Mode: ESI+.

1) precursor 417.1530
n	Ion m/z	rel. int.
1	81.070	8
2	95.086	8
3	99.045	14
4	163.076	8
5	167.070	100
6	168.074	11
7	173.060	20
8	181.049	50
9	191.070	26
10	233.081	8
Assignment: Best ion formula, uncertain: C22H25O8+. This scan alone may not settle the call. RT 223 s.
Fragment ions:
  81.070 = C6H9+
  95.086 = C7H11+
  99.045 = C5H7O2+
  163.076 = C10H11O2+
  167.070 = C9H11O3+
  173.060 = C11H9O2+
  181.049 = C9H9O4+
  191.070 = C11H11O3+
  233.081 = C13H13O4+

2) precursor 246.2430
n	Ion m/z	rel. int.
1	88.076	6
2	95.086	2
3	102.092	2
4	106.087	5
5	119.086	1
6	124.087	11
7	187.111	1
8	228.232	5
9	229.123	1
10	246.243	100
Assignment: Composition C14H32NO2+; not identified further. RT 223 s.
Fragment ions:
  95.086 = C7H11+
  228.232 = C14H30NO+ loss of H2O
  246.243 = C14H32NO2+ (precursor)

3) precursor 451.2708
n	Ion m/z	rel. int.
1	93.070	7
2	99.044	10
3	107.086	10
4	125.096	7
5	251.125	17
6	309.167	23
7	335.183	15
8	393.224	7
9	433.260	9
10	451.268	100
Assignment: By mass alone: 125.096 C8H13O+, 107.086 C8H11+, 99.044 C5H7O2+, 93.070 C7H9+. Formula: undetermined. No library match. RT 224 s.

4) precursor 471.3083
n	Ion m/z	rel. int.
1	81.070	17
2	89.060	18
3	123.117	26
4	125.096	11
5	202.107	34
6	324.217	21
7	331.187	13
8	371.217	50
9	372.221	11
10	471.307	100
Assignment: Best ion formula, uncertain: C24H43N2O7+. This scan alone may not settle the call. RT 224 s.
Fragment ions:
  81.070 = C6H9+
  123.117 = C9H15+
  125.096 = C8H13O+
  202.107 = C9H16NO4+
  324.217 = C18H30NO4+
  331.187 = C15H27N2O6+
  371.217 = C18H31N2O6+
  471.307 = C24H43N2O7+ (precursor)

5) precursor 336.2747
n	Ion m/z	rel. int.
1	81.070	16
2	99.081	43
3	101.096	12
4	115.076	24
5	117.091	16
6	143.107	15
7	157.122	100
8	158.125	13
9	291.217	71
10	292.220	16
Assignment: Precursor loses C2H7N to 291.217. Formula candidates: C17H38NO5+ 0.69. Under C17H38NO5+: fragment formulas: 291.217 C15H31O5+, 157.122 C9H17O2+, 143.107 C8H15O2+, 117.091 C6H13O2+, 115.076 C6H11O2+, 101.096 C6H13O+, 99.081 C6H11O+, 81.070 C6H9+. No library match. RT 224 s.

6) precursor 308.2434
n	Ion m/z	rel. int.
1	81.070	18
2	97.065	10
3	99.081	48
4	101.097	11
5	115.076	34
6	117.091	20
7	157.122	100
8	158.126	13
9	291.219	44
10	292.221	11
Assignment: Likely formula C15H30O5 ([M+NH4]+, ion C15H34NO5+). RT 225 s.
Fragment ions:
  81.070 = C6H9+
  97.065 = C6H9O+
  99.081 = C6H11O+
  101.097 = C6H13O+
  115.076 = C6H11O2+
  117.091 = C6H13O2+
  157.122 = C9H17O2+

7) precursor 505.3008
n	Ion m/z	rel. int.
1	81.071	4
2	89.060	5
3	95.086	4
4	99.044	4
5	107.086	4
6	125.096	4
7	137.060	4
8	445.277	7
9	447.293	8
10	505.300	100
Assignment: By mass alone: 125.096 C8H13O+, 107.086 C8H11+, 99.044 C5H7O2+, 95.086 C7H11+, 89.060 C4H9O2+, 81.071 C6H9+. Commonly read as 89.060 (polyethylene glycol unit), though other structures fit. Formula: undetermined. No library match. RT 225 s.

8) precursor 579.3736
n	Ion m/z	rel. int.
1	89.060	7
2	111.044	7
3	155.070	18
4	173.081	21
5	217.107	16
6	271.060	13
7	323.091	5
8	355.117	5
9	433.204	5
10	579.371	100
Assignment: Best ion formula, uncertain: C27H56NaO11+. Another ion of the same compound would help confirm this. RT 226 s.
Fragment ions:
  89.060 = C4H9O2+
  111.044 = C6H7O2+
  155.070 = C8H11O3+
  173.081 = C8H13O4+
  217.107 = C10H17O5+
  579.371 = C27H56NaO11+ (precursor)

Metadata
Listed for the study as a whole: Homo sapiens, environmental samples
Mass spectrometer: Orbitrap (Q-Exactive)
Preparation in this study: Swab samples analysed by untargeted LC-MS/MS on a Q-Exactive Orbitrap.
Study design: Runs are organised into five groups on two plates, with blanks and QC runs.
Material: swab
Repository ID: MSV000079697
